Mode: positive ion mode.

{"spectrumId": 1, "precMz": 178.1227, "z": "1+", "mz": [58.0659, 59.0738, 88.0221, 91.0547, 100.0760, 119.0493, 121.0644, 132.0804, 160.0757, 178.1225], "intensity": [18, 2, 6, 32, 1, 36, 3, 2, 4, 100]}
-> No annotation. Observed at 99 s.

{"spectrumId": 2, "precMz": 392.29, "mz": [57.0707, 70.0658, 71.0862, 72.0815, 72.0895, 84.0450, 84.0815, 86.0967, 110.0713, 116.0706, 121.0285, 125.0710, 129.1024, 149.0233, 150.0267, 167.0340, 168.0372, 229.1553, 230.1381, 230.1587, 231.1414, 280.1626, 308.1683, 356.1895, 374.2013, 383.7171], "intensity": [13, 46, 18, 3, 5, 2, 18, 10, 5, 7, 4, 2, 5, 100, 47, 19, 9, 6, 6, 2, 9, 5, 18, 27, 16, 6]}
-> Not annotated. Observed at 100 s.

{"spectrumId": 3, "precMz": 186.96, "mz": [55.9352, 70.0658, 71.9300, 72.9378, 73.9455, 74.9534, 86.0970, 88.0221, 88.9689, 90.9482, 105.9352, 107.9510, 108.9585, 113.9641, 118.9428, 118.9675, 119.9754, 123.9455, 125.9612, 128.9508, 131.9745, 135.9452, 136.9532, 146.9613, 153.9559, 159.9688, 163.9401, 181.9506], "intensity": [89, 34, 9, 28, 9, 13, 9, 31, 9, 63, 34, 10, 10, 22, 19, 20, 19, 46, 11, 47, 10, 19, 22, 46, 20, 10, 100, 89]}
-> Reads as inorganic or metal-containing ion. Confidence 0.80. Observed at 100 s.

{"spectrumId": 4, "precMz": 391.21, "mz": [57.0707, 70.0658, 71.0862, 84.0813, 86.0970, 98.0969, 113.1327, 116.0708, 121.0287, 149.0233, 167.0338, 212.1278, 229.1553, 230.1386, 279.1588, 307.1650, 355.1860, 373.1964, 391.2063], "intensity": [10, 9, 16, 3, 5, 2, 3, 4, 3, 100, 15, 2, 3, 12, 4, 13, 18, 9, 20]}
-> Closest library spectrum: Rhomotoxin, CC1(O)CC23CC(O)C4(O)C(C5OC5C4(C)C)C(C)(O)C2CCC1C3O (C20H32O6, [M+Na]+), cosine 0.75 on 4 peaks; too weak to name it. Observed at 101 s.

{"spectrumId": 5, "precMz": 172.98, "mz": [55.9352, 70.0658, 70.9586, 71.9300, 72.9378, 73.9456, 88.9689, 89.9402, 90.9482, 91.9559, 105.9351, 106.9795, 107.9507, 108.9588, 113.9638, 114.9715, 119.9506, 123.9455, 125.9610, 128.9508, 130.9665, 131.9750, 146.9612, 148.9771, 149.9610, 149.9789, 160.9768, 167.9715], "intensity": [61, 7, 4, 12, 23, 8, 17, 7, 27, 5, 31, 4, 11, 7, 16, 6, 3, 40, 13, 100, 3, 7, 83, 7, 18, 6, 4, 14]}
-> Reads as inorganic or metal-containing ion. Confidence 0.80. Observed at 101 s.

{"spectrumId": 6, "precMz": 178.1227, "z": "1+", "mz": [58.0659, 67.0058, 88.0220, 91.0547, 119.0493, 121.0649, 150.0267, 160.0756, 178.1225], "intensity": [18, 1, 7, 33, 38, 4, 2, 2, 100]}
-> No annotation. Observed at 101 s.

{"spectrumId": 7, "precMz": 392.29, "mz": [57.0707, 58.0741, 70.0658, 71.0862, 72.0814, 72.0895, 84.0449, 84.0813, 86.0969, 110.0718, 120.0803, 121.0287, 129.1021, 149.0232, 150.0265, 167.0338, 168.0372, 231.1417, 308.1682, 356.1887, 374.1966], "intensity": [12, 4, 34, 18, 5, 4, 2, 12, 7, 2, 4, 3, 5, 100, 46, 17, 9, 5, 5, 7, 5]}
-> Unassigned. Observed at 102 s.

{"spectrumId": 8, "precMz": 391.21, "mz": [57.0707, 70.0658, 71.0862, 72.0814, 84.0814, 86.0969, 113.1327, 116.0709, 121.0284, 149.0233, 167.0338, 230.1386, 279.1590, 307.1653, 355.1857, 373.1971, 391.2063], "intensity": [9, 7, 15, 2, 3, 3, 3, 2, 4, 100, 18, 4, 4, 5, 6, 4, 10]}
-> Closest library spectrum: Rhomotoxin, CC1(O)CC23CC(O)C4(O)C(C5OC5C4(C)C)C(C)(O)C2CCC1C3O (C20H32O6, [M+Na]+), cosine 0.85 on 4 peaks; too weak to name it. Observed at 102 s.

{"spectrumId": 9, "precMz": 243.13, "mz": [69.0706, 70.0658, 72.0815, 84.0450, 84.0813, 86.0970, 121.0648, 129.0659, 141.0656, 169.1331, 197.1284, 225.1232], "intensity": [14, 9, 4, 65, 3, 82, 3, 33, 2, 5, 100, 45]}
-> Unassigned. Observed at 103 s.

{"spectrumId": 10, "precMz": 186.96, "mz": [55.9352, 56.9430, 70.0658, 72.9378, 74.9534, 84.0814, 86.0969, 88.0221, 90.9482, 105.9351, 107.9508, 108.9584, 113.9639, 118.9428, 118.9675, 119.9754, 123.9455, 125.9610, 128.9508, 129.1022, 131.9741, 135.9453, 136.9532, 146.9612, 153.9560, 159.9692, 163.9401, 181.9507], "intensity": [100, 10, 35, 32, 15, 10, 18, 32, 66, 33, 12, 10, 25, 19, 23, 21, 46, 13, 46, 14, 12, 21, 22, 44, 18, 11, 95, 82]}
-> Reads as inorganic or metal-containing ion. Confidence 0.80. Observed at 104 s.

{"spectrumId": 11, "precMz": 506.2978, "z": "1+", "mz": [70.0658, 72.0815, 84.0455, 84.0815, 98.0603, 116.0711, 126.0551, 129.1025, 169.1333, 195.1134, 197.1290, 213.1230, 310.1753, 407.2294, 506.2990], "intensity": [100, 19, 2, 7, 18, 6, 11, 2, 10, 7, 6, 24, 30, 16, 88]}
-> No annotation. Observed at 105 s.

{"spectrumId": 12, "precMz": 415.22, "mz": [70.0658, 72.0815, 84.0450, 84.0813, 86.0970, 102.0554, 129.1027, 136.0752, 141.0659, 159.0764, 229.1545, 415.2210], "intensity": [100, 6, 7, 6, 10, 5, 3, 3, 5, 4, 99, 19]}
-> Unassigned. Observed at 105 s.

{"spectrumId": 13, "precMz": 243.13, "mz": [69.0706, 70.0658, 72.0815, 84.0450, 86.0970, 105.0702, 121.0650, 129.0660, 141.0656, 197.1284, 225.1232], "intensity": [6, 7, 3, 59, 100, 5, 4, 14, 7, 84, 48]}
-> No annotation. Observed at 105 s.

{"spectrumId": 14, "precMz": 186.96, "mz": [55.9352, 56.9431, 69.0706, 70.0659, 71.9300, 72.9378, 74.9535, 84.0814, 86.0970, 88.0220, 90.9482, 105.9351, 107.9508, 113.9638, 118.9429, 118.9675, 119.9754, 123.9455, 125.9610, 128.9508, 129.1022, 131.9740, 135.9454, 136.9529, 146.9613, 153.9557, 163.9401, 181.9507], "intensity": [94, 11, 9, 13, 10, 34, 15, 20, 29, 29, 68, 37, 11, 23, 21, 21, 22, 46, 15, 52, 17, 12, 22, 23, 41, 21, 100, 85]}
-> Reads as inorganic or metal-containing ion. Confidence 0.80. Observed at 106 s.

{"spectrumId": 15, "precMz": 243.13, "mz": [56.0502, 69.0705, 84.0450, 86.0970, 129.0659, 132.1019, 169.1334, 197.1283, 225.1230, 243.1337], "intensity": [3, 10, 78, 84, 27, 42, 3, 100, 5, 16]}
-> Unknown. Observed at 107 s.

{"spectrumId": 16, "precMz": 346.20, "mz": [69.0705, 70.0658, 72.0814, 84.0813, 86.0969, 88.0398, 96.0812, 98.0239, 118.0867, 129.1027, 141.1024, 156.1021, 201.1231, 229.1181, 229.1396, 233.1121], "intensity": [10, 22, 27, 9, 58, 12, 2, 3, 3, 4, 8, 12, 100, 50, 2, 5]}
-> Unknown. Observed at 108 s.

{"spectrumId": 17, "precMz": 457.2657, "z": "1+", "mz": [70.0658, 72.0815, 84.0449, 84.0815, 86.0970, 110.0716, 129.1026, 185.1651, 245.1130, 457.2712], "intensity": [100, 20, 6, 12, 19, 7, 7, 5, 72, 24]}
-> Unassigned. Observed at 108 s.

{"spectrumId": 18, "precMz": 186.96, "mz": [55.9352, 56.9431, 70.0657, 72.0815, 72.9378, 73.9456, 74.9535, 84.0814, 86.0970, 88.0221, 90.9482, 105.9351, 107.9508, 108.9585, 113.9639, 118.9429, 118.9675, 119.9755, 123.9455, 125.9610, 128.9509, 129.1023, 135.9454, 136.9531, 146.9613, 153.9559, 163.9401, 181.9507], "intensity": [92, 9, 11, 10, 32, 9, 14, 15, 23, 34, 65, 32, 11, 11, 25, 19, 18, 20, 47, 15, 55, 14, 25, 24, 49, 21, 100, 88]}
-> Reads as inorganic or metal-containing ion. Confidence 0.80. Observed at 108 s.

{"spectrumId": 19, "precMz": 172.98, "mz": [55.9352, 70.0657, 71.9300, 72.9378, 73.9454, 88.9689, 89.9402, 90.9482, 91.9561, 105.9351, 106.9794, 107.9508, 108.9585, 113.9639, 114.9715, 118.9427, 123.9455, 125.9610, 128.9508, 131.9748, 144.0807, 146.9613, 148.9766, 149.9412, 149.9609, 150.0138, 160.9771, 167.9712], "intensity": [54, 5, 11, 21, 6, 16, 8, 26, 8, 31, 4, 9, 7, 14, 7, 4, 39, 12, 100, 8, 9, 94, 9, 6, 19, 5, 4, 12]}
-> Reads as inorganic or metal-containing ion. Confidence 0.80. Observed at 109 s.

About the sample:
Instrument: Q Exactive Plus
Preparation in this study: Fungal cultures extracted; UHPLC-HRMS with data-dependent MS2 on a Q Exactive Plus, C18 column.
Run type: medium control
Method: UHPLC-HRMS ddMS2 C18 Q Exactive Plus
Project: environmental fungi dataset 01
